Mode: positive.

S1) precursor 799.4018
BIG PEAKS (above 30% of base peak): [74.0971 [C4H12N+]]
MID-SIZE PEAKS (5-30%): [95.0860 [C7H11+]	107.0859 [C8H11+]	109.0648 [C7H9O+]	123.0811 [C8H11O+]	151.0757 [C9H11O2+]	161.0961 [C11H13O+]	163.1118 [C11H15O+]	179.1069 [C11H15O2+]	407.1305 [C15H23N2O11+]]
ID: Tentative composition C42H59N2O13+. (p = 0.61). It comes off at 11.7 min.

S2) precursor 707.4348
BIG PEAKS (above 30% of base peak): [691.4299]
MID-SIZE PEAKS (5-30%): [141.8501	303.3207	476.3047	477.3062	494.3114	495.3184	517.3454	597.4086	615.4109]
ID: Ion formula C37H64NaO11+; adduct and structure open. A better scan would help confirm this. Much of the strong signal is not assigned to this ion. It comes off at 11.7 min.

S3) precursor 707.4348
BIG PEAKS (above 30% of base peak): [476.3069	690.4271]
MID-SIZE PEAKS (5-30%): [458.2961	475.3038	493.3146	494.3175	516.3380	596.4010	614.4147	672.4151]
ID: Ion formula C37H64NaO11+; adduct and structure open. A better scan would help confirm this. It comes off at 11.7 min.

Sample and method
Acquired on: Q Exactive HF
Study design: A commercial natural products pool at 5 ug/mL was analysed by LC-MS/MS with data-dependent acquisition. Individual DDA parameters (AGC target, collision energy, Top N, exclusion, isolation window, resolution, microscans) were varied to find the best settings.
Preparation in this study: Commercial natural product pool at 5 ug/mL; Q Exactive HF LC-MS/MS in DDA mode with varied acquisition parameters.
Dose: 5 ug/mL
Method: DDA, monoisotopic selection off
Material: commercial natural products pool
Dataset: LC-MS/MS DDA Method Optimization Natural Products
Tags: Natural compounds, Parameters, DDA
